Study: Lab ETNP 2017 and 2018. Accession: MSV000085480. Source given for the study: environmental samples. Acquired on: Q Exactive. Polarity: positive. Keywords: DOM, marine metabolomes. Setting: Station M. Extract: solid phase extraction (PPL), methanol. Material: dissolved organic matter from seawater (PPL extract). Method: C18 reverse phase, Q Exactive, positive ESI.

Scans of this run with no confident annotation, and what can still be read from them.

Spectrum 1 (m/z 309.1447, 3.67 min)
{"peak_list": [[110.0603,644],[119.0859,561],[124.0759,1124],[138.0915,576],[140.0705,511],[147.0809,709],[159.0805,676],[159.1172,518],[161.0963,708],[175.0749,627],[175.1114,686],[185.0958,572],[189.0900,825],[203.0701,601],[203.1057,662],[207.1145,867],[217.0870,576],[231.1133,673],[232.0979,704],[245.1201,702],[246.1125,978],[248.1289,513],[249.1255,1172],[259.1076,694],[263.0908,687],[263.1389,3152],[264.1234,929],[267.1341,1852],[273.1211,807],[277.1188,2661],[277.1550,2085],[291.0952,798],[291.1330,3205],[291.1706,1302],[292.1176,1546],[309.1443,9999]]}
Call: Neutral losses: NH3 to 292.1176, CH4O to 277.1188, C2H2O to 267.1341, CH2O2 to 263.1389. Main product ions: 292.1176 C15H18NO5+, 277.1188 C14H17N2O4+, 267.1341 C13H19N2O4+, 263.1389 C14H19N2O3+, 246.1125 C14H16NO3+, 124.0759 C7H10NO+. Ion formula C15H21N2O5+; adduct and structure open. Estimated probability 0.99.

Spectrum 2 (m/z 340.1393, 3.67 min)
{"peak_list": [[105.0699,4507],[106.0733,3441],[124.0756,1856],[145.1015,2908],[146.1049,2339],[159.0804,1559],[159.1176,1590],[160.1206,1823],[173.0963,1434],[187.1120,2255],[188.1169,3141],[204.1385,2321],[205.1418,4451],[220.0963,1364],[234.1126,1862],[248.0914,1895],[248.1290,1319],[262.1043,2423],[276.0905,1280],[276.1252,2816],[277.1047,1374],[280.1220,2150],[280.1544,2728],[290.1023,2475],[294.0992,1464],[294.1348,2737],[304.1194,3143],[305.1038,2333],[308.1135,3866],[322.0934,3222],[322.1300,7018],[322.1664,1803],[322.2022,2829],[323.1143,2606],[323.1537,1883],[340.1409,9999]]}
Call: Neutral losses: H2O to 322.1300, CH4O to 308.1135, CH2O2 to 294.1348. Peaks explained: 322.1300 C16H20NO6+, 308.1135 C15H18NO6+, 294.1348 C15H20NO5+, 290.1023 C15H16NO5+, 204.1385 C13H18NO+, 105.0699 C8H9+. Best ion formula, uncertain: C16H22NO7+. Estimated probability 0.81.
Structure candidates for C16H21NO7 [M+H]+, most likely first: COc1cc2c(c(OC)c1OC)C(=O)NC1C2CC(O)C(O)C1O: 0.10; CCOc1c(OC)cc2c(c1O)C(=O)NC1C2CC(O)C(O)C1O: 0.08; other: 0.82

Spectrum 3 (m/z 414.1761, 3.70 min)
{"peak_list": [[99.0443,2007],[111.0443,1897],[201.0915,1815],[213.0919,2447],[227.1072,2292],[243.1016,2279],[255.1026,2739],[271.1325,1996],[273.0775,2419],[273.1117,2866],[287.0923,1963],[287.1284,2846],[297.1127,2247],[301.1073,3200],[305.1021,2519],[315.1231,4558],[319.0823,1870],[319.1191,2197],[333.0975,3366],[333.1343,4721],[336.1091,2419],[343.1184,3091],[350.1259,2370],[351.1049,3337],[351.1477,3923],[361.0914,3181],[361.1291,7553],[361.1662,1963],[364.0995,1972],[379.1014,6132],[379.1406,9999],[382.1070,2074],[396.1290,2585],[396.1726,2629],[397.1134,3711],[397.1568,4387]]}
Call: Ion formula C19H28NO9+; adduct and structure open. Estimated probability 1.00.

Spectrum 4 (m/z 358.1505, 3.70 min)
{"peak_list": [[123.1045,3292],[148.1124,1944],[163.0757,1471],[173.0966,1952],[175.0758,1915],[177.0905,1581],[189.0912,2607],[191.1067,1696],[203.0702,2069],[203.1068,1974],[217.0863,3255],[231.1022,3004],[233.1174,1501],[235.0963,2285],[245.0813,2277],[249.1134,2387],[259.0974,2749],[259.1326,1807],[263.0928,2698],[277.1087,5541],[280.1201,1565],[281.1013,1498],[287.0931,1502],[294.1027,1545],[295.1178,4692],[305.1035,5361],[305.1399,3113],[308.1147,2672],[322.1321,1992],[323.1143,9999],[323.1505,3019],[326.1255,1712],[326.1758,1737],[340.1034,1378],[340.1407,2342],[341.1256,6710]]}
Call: Neutral losses: H2O to 340.1407, CH4O to 326.1255, H2O + NH3 to 323.1143. Ion formula C16H24NO8+; adduct and structure open.

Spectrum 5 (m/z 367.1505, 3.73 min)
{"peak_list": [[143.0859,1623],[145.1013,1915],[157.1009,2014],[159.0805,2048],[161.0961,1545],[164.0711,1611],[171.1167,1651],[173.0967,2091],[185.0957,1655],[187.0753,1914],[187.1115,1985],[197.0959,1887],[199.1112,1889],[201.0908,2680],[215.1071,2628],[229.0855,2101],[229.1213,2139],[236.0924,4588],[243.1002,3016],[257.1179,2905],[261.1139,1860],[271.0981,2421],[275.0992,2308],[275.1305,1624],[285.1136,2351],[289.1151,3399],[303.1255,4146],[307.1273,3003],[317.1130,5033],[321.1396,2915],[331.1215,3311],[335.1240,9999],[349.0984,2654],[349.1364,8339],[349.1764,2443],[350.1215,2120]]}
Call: Neutral losses: CH4O to 335.1240, C8H13NO5 to 164.0711. Fragments with one fitting formula: 171.1167 C13H15+, 157.1009 C12H13+, 143.0859 C11H11+.

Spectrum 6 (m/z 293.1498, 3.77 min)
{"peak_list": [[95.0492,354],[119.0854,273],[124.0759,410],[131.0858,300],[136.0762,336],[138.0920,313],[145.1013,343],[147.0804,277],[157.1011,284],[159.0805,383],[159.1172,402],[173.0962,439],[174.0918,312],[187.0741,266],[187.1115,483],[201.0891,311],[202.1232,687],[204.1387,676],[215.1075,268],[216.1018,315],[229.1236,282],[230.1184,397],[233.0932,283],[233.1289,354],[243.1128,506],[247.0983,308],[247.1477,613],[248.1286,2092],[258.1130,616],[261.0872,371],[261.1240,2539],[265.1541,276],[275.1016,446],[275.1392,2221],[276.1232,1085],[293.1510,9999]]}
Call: Neutral losses: NH3 to 276.1232, H2O to 275.1392, CH4O to 261.1240, CH3NO to 248.1286. Assigned ions: 276.1232 C15H18NO4+, 275.1392 C15H19N2O3+, 261.1240 C14H17N2O3+, 248.1286 C14H18NO3+. C15H21N2O4+; most likely C15H20N2O4 as [M+H]+. No structure assigned. Estimated probability 0.74.
Structure candidates for C15H20N2O4 [M+H]+, most likely first: Bripiodionen, CC(C)C1OC(=C2C(=O)C(CC(N)=O)N=C2O)C=CC1C: 0.06; Epiderstatin, CC1CC(C)C(O)=NC1=CC(=O)CC1CC(=O)N=C(O)C1: 0.05; other: 0.89

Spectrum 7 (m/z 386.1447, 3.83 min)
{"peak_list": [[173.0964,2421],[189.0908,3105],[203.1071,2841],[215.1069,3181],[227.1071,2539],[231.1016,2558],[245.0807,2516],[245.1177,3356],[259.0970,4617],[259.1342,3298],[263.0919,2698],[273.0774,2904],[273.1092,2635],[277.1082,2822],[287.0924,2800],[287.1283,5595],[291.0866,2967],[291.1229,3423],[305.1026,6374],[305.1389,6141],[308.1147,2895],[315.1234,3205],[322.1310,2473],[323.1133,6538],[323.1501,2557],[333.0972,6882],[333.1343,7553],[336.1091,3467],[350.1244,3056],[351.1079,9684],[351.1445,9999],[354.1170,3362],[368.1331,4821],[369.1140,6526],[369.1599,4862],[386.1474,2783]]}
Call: Neutral losses: H2O to 368.1331, H2O + NH3 to 351.1079, 2 H2O to 350.1244. Ion formula C17H24NO9+; adduct and structure open. Estimated probability 1.00.

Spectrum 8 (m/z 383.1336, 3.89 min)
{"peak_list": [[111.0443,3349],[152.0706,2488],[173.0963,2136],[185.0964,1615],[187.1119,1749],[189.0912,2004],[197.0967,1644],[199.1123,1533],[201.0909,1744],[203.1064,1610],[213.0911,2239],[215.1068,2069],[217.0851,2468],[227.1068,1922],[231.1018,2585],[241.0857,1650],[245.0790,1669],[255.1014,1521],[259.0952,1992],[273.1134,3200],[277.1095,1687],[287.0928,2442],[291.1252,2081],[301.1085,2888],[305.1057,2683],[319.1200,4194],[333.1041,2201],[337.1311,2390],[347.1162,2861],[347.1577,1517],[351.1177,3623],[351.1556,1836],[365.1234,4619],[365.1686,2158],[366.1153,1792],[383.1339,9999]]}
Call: Neutral losses: H2O to 365.1234. Main product ions: 365.1234 C18H21O8+, 111.0443 C6H7O2+. C18H23O9+; most likely C18H22O9 as [M+H]+. No structure assigned. Estimated probability 0.88.

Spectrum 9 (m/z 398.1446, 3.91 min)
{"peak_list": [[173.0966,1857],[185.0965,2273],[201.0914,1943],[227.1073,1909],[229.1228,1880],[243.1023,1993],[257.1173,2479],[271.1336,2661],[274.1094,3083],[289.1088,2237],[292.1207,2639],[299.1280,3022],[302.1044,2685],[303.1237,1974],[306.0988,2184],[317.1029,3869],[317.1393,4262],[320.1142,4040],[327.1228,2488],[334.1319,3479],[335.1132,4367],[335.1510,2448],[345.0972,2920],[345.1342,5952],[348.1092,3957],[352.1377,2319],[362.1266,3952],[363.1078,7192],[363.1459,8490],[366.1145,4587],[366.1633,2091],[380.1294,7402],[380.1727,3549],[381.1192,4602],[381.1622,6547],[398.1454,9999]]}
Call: Neutral losses: NH3 to 381.1192, H2O + NH3 to 363.1078. Fragment formulas: 381.1192 C18H21O9+, 363.1078 C18H19O8+. Best ion formula, uncertain: C18H24NO9+.

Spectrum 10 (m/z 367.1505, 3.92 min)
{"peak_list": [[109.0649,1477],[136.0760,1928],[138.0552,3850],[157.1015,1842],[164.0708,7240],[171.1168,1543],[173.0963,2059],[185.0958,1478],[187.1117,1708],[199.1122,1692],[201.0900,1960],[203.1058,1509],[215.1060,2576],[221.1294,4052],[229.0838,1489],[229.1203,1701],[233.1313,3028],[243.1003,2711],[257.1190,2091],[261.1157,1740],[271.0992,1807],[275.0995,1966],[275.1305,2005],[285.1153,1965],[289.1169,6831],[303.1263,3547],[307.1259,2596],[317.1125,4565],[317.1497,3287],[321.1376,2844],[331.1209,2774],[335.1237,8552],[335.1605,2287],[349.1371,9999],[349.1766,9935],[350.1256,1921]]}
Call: Neutral losses: CH4O to 335.1237, C8H13NO5 to 164.0708. Main product ions: 335.1237 C16H19N2O6+, 317.1125 C16H17N2O5+, 221.1294 C12H17N2O2+, 215.1060 C14H15O2+, 164.0708 C9H10NO2+, 138.0552 C7H8NO2+. Best ion formula, uncertain: C17H23N2O7+.

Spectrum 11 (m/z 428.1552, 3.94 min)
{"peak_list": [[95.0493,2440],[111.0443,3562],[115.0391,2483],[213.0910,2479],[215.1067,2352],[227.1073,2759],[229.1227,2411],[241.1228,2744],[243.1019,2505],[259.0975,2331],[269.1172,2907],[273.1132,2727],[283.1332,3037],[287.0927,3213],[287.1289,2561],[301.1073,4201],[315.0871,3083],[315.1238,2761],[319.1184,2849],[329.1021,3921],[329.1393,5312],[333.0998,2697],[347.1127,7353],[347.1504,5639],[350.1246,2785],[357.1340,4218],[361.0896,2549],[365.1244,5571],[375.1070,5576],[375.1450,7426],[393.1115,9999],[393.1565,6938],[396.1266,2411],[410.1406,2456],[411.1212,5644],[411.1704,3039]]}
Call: Peaks explained: 375.1070 C19H19O8+, 347.1127 C18H19O7+. Ion formula C19H26NO10+; adduct and structure open. Estimated probability 0.99.

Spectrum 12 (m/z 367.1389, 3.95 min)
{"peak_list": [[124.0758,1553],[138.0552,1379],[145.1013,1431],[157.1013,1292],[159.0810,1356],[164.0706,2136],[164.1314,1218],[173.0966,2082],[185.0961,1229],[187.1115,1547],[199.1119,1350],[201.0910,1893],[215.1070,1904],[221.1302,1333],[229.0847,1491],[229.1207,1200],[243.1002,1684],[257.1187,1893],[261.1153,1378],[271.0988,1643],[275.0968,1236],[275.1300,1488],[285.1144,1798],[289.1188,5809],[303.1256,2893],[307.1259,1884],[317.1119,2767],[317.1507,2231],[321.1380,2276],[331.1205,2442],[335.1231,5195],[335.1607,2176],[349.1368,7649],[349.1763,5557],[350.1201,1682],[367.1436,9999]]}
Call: Best ion formula, uncertain: C18H23O8+.

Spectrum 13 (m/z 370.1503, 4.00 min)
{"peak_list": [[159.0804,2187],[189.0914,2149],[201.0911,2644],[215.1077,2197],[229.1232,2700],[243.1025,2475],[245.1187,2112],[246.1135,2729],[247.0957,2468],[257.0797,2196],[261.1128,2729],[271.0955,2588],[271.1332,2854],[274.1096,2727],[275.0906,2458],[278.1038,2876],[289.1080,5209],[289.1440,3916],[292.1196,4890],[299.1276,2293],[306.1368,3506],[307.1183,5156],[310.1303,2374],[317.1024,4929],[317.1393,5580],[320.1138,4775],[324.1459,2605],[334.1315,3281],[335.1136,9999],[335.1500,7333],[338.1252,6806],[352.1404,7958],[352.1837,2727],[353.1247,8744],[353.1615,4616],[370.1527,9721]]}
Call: Neutral losses: NH3 to 353.1247, H2O to 352.1404, CH4O to 338.1252, H2O + NH3 to 335.1136.

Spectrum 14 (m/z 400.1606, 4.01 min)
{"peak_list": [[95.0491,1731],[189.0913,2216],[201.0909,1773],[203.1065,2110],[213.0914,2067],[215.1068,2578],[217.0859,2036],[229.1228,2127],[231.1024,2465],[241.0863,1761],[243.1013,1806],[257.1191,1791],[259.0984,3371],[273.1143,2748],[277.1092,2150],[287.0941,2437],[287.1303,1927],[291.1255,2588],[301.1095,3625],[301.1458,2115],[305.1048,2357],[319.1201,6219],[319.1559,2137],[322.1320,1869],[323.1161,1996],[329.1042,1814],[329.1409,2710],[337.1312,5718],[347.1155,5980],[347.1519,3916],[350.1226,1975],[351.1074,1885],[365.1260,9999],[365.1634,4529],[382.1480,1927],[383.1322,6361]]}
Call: Ion formula C18H26NO9+; adduct and structure open. This scan alone may not settle the call.

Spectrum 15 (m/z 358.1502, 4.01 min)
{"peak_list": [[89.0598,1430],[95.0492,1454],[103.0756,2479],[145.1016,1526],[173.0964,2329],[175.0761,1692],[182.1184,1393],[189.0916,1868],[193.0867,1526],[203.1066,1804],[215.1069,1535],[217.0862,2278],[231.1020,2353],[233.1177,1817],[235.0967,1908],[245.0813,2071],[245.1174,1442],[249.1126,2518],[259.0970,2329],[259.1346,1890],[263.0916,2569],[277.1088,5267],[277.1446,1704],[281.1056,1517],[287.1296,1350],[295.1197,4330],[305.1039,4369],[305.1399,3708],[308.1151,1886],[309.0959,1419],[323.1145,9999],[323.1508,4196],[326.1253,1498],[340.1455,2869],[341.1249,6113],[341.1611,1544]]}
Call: Neutral losses: NH3 to 341.1249, C6H8O6 to 182.1184. Peaks explained: 263.0916 C14H15O5+, 259.0970 C15H15O4+, 249.1126 C14H17O4+, 231.1020 C14H15O3+, 173.0964 C12H13O+, 103.0756 C5H11O2+. C16H24NO8+; most likely C16H20O8 as [M+NH4]+. No structure assigned.

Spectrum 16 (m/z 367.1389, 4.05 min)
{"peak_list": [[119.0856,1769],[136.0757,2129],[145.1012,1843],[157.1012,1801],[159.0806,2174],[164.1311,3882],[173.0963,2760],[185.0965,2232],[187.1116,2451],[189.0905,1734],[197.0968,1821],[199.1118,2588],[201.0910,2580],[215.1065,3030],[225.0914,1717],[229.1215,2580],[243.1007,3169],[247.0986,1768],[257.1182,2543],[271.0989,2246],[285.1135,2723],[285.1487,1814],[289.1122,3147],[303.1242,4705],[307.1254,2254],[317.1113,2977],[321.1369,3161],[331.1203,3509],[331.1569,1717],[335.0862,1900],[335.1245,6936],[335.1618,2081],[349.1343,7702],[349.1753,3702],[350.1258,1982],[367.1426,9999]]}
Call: Fragments with one fitting formula: 157.1012 C12H13+, 136.0757 C8H10NO+, 119.0856 C9H11+.
